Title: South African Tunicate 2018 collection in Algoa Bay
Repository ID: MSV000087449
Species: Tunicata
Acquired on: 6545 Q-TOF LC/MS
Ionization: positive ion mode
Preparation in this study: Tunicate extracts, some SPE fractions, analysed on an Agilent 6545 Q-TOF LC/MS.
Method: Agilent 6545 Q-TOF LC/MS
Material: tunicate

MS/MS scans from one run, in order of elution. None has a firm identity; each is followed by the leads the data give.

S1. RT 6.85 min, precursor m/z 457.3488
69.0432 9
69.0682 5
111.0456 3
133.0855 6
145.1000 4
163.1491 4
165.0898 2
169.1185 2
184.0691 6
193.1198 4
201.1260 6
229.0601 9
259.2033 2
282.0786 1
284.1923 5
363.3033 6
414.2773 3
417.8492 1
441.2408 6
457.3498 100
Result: Composition C24H50NaO6+; not identified further. Another ion of the same compound would help confirm this.

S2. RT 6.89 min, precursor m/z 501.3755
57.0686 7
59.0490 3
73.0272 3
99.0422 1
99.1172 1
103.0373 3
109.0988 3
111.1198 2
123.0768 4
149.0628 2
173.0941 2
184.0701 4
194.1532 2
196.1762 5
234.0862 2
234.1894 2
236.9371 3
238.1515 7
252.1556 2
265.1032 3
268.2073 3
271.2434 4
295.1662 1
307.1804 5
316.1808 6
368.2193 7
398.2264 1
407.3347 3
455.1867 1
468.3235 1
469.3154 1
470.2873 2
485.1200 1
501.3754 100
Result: Fragments with one fitting formula: 99.1172 C7H15+, 59.0490 C3H7O+. No formula scored well. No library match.

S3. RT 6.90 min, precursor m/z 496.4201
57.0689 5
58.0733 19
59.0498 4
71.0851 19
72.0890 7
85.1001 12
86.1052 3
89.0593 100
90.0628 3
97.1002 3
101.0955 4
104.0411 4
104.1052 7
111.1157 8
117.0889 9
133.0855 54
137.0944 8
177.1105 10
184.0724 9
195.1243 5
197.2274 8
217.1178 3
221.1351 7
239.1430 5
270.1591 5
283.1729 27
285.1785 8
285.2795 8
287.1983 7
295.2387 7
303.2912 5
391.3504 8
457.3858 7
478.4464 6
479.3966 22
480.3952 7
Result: C26H58NO7+; most likely C26H54O7 as [M+NH4]+. No structure assigned. This scan alone may not settle the call.
Peak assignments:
m/z 57.0689 C4H9+
m/z 59.0498 C3H7O+
m/z 71.0851 C5H11+
m/z 85.1001 C6H13+
m/z 197.2274 C14H29+
m/z 479.3966 C26H55O7+
Chance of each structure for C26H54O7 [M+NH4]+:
3,6,9,12,15,18-Hexaoxadotriacontan-1-ol, CCCCCCCCCCCCCCOCCOCCOCCOCCOCCOCCO 33%
other 67%

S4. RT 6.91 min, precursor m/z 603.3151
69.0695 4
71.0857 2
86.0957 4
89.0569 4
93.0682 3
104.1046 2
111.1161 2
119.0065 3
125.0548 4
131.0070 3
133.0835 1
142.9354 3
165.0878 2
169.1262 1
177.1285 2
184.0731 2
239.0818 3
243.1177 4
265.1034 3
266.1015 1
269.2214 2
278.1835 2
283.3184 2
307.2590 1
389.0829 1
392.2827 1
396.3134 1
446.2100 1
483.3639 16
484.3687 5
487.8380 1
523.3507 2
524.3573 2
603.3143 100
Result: Precursor loses HPO3 to 523.3507. Fragments with one fitting formula: 111.1161 C8H15+, 86.0957 C5H12N+, 71.0857 C5H11+, 69.0695 C5H9+. No formula scored well. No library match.

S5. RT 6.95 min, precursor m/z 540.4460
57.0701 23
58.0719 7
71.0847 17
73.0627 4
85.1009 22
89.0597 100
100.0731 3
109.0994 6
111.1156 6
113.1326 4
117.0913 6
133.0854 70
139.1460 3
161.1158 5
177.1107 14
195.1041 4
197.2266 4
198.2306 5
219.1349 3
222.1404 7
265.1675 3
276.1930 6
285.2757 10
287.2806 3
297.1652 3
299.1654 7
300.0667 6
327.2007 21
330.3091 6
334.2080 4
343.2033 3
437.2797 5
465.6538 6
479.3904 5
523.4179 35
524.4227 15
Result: Tentatively CCCCCCCCCCCCCCOCCOCCOCCOCCOCCOCCOCCO or a related isomer (C28H58O8, [M+NH4]+). Class: Organooxygen compounds.
Peak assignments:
m/z 57.0701 C4H9+
m/z 71.0847 C5H11+
m/z 85.1009 C6H13+
m/z 117.0913 C6H13O2+
m/z 327.2007 C14H31O8+
m/z 523.4179 C28H59O8+
Chance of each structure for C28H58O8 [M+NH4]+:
CCCCCCCCCCCCCCOCCOCCOCCOCCOCCOCCOCCO 31%
other 69%

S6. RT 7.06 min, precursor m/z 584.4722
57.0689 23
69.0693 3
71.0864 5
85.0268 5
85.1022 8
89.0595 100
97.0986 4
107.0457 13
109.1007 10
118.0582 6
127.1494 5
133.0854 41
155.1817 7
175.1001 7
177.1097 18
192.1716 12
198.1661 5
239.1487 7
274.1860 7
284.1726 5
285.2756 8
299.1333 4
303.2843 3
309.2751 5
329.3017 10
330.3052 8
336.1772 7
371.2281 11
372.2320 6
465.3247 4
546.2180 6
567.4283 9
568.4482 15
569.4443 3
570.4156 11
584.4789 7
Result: C30H66NO9+; most likely C30H62O9 as [M+NH4]+. No structure assigned.
Peak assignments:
m/z 57.0689 C4H9+
m/z 71.0864 C5H11+
m/z 89.0595 C4H9O2+
m/z 109.1007 C8H13+
m/z 133.0854 C6H13O3+
m/z 239.1487 C10H23O6+
m/z 299.1333 C11H23O9+
m/z 371.2281 C16H35O9+
m/z 584.4789 C30H66NO9+ precursor
Chance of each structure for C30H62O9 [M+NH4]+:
CCCCCCCCCCCCCCOCCOCCOCCOCCOCCOCCOCCOCCO 38%
CCCCCCCCOCCOCCOCCOCCOCCOCCOCCOCCOCCCCCC 4%
other 58%

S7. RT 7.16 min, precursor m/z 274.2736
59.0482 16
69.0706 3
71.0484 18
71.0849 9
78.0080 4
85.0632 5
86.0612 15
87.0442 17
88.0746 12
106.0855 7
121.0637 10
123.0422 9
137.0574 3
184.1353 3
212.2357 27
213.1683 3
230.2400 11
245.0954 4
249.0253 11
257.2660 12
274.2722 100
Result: Ion formula probably C16H36NO2+.

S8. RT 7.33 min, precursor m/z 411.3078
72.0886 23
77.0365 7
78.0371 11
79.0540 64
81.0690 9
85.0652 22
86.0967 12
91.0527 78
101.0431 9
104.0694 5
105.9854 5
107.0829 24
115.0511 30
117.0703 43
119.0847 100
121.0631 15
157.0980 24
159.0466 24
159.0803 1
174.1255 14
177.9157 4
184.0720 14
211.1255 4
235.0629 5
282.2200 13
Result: Fragments with one fitting formula: 119.0847 C9H11+, 117.0703 C9H9+, 86.0967 C5H12N+, 85.0652 C5H9O+, 81.0690 C6H9+, 79.0540 C6H7+. No formula scored well. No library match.

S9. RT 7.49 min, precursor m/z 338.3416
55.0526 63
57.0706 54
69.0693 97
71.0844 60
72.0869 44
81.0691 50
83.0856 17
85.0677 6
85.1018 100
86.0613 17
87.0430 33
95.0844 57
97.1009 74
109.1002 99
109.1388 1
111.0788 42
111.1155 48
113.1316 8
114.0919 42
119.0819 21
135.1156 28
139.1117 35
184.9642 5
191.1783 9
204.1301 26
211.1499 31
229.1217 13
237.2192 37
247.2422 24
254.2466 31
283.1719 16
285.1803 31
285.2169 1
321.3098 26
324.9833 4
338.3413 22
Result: Composition C22H44NO+; not identified further.

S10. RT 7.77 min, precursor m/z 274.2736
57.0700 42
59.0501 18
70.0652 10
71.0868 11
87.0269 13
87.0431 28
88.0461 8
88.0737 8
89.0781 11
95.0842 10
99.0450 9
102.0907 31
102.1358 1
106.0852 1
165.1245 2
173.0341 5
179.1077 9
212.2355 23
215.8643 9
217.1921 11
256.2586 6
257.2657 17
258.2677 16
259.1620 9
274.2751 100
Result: Tentatively Lauryldiethanolamine, CCCCCCCCCCCCN(CCO)CCO or a related isomer (C16H35NO2, [M+H]+).

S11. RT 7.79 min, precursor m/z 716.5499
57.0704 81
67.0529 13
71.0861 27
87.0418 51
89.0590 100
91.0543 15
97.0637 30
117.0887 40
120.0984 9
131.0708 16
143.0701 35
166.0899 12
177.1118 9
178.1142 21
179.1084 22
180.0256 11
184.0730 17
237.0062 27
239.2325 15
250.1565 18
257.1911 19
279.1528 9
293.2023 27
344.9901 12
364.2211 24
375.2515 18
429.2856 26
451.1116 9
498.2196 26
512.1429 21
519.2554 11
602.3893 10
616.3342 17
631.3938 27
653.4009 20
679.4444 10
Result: Fragments with one fitting formula: 131.0708 C6H11O3+, 91.0543 C7H7+, 89.0590 C4H9O2+, 71.0861 C5H11+, 57.0704 C4H9+. Commonly read as 89.0590 (polyethylene glycol unit), though other structures fit. No formula scored well. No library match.

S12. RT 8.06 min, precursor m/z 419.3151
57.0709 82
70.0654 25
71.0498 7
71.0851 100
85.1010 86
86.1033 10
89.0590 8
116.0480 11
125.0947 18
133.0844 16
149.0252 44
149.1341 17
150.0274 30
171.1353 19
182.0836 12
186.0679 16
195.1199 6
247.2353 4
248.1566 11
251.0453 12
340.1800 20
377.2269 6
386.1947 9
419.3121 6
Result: Fragments with one fitting formula: 89.0590 C4H9O2+, 85.1010 C6H13+, 71.0851 C5H11+, 71.0498 C4H7O+, 70.0654 C4H8N+. Commonly read as 70.0654 (proline immonium), though other structures fit. No formula scored well. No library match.

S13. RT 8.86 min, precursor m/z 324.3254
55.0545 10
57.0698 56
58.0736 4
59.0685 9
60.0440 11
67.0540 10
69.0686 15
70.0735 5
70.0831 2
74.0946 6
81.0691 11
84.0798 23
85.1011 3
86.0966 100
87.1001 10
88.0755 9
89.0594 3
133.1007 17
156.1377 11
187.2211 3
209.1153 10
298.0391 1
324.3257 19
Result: Tentatively 1-piperidin-1-ylhexadecan-1-one, CCCCCCCCCCCCCCCC(=O)N1CCCCC1 or a related isomer (C21H41NO, [M+H]+). Class: Piperidines.
Peak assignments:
m/z 55.0545 C4H7+
m/z 57.0698 C4H9+
m/z 60.0440 C2H6NO+
m/z 67.0540 C5H7+
m/z 81.0691 C6H9+
m/z 84.0798 C5H10N+
m/z 86.0966 C5H12N+
m/z 88.0755 C4H10NO+
m/z 133.1007 C10H13+
m/z 156.1377 C9H18NO+
m/z 324.3257 C21H42NO+ precursor
Chance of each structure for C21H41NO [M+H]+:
1-piperidin-1-ylhexadecan-1-one, CCCCCCCCCCCCCCCC(=O)N1CCCCC1 60%
other 40%

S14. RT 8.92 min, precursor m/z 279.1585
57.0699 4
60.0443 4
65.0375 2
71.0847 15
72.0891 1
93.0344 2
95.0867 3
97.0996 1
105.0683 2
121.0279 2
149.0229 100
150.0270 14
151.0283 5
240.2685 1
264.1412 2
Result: C16H23O4+; most likely C16H22O4 as [M+H]+. No structure assigned. This scan alone may not settle the call.
Peak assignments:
m/z 57.0699 C4H9+
m/z 71.0847 C5H11+
m/z 149.0229 C8H5O3+
Chance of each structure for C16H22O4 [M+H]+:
Diisobutyl phthalate, CC(C)COC(=O)c1ccccc1C(=O)OCC(C)C 24%
Dibutyl phthalate, CCCCOC(=O)c1ccccc1C(=O)OCCCC 3%
other 73%

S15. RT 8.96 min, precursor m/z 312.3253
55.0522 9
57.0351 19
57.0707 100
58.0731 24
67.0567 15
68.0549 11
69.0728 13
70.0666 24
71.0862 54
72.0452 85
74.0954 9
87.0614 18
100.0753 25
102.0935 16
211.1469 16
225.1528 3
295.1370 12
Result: Ion formula probably C20H42NO+. This scan alone may not settle the call.
Peak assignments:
m/z 57.0707 C4H9+
m/z 71.0862 C5H11+
m/z 72.0452 C3H6NO+
m/z 74.0954 C4H12N+
m/z 100.0753 C5H10NO+

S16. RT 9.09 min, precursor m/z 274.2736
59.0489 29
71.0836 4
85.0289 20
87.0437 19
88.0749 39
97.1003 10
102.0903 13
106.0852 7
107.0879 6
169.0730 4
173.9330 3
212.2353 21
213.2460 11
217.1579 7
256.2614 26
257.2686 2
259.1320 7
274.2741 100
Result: C16H36NO2+; most likely C16H35NO2 as [M+H]+. No structure assigned.
Peak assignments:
m/z 59.0489 C3H7O+
m/z 87.0437 C4H7O2+
m/z 88.0749 C4H10NO+
m/z 97.1003 C7H13+
m/z 102.0903 C5H12NO+
m/z 106.0852 C4H12NO2+
m/z 274.2741 C16H36NO2+ precursor
Chance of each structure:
Lauryldiethanolamine, CCCCCCCCCCCCN(CCO)CCO as [M+H]+ 44%
Palmitic acid, CCCCCCCCCCCCCCCC(=O)O as [M+NH4]+ 8%
other 48%
